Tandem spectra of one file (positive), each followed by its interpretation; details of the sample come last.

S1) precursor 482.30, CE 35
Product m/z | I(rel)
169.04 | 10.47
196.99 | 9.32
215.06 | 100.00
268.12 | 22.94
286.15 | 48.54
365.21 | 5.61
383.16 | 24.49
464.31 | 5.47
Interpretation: Best ion formula, uncertain: C23H40N5O6+. This spectrum alone may not be enough to confirm it. tR 35.1 min.

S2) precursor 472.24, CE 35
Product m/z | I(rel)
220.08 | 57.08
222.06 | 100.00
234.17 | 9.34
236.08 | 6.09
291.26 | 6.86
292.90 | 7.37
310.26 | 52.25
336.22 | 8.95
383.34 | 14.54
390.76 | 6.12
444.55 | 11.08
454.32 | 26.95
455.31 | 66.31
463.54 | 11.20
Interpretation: Best ion formula, uncertain: C25H34N3O6+. This spectrum alone may not be enough to confirm it. tR 35.9 min.

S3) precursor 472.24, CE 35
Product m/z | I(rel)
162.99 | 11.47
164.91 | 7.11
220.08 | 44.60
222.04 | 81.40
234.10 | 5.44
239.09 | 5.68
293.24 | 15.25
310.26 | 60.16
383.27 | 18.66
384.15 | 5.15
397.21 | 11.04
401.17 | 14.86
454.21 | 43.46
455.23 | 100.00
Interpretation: Best ion formula, uncertain: C25H34N3O6+. This spectrum alone may not be enough to confirm it. tR 36.1 min.
Structure candidates for C25H33N3O6 [M+H]+, most likely first: O=C1CCc2cc(O)c(O)cc2C(c2ccc(O)c(O)c2)CC(=O)NCCCCNCCCN1 0.20; O=C(C=Cc1ccc(O)c(O)c1)NCCCCNCCCNC(=O)CCc1ccc(O)c(O)c1 0.18; NCCCNCCCCN(C(=O)C=Cc1ccc(O)c(O)c1)C(=O)CCc1ccc(O)c(O)c1 0.03; other 0.59

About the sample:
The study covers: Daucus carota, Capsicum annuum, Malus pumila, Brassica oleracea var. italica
MS platform: LTQ-FT (Thermo Fisher Scientific)
Run details: isolate: KDRI2022_SE62_KP006; tissue: fruit; organism: Solanum melongena
Project: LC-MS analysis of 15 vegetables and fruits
